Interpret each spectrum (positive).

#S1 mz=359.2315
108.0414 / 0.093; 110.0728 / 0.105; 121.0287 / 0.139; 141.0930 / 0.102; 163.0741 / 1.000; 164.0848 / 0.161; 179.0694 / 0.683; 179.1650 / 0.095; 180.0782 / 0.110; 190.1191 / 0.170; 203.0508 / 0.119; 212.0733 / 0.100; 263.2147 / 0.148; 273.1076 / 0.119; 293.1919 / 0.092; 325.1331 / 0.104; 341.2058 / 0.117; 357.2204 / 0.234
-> Ranked ion formulas (unconfirmed): C21H31N2O3+ (66% of fragment height). tR 5.2 min.

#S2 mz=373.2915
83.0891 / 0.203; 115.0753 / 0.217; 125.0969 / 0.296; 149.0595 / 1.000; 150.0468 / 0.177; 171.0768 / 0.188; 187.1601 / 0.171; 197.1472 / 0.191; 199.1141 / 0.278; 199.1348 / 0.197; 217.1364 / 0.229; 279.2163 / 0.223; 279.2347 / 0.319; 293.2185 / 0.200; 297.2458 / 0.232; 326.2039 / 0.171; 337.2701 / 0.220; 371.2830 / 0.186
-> Losses from the precursor: 2 H2O to 337.2701. tR 5.7 min.

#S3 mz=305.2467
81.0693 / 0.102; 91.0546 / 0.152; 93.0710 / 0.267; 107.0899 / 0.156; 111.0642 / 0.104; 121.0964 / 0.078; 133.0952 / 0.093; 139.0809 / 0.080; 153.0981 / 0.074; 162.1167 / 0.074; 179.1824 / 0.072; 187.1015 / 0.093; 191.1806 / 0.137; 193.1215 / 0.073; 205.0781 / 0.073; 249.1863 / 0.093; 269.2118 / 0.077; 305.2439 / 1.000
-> Losses from the precursor: C4H8 to 249.1863. Fragments with one fitting formula: 93.0710 C7H9+. tR 6.3 min.

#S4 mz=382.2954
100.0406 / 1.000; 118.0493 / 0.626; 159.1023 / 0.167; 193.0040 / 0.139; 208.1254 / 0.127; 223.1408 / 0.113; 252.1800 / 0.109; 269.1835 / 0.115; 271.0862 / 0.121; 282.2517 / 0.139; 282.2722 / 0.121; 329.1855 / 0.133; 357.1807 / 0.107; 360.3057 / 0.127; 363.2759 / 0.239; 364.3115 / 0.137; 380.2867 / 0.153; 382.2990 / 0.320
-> Tentative composition C22H40NO4+. Estimated probability 0.57. tR 7.2 min.
Peak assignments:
382.2990: C22H40NO4+ precursor
159.1023: C8H15O3+
118.0493: C4H8NO3+
100.0406: C4H6NO2+

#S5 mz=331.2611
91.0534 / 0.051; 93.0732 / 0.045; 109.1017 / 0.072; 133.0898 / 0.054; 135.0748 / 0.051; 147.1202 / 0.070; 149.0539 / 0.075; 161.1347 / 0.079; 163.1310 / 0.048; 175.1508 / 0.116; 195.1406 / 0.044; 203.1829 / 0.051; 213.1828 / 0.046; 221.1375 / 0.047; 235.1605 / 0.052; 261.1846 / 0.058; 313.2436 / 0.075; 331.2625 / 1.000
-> Tentative composition C22H35O2+. tR 7.4 min.

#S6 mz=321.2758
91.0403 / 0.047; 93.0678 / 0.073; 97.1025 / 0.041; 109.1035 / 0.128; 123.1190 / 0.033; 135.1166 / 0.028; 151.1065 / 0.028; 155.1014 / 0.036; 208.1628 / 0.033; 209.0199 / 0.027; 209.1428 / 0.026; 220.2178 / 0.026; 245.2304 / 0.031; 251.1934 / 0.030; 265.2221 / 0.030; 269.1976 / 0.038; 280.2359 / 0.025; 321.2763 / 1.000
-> Fragments with one fitting formula: 151.1065 C5H15N2O3+, 97.1025 C7H13+. tR 7.6 min.

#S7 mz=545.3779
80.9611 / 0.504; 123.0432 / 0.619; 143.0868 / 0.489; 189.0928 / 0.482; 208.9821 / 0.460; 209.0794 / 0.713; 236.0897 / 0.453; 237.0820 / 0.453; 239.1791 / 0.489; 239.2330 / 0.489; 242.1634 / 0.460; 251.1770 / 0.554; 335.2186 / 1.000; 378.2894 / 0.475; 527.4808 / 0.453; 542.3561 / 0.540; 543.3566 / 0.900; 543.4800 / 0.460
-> Tentative composition C31H54NaO6+. This ion alone may not settle the call. tR 7.8 min.

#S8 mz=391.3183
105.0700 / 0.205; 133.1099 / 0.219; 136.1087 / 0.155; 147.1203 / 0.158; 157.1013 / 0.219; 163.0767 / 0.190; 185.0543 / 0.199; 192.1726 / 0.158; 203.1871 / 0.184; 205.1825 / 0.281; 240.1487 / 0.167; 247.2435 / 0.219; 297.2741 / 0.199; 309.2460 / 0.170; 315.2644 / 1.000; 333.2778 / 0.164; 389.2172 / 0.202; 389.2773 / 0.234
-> No annotation. tR 7.9 min.

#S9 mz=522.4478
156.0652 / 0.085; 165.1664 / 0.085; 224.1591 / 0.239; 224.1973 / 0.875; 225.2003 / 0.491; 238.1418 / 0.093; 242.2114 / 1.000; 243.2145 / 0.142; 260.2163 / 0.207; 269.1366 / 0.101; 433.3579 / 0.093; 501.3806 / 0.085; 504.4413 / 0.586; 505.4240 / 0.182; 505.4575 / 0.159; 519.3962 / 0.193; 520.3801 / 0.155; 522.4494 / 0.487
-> Tentative composition C32H60NO4+. tR 8.7 min.

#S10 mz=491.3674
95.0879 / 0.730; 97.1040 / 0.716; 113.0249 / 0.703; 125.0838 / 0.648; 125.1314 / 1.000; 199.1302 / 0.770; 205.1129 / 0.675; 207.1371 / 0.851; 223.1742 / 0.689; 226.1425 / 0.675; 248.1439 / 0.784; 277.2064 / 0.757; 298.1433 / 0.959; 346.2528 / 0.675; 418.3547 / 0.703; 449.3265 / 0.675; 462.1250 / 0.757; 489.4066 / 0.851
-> Fragments with one fitting formula: 125.1314 C9H17+, 113.0249 C5H5O3+. tR 8.9 min.

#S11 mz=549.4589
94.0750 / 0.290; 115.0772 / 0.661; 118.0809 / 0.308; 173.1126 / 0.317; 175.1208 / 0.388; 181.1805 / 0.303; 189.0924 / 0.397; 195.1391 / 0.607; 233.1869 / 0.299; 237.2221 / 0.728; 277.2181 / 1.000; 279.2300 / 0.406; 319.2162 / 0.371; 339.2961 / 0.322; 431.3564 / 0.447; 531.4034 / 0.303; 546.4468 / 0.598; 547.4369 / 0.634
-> Fragments with one fitting formula: 115.0772 C6H11O2+. tR 9.1 min.

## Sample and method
Organism: Homo sapiens
Instrument: maXis
This injection: extract: 80% methanol; method: reverse phase C18, positive ESI, maXis II; material: skin swab; clinical group: deceased; treatment: decomposition of donor body outdoors
Dataset: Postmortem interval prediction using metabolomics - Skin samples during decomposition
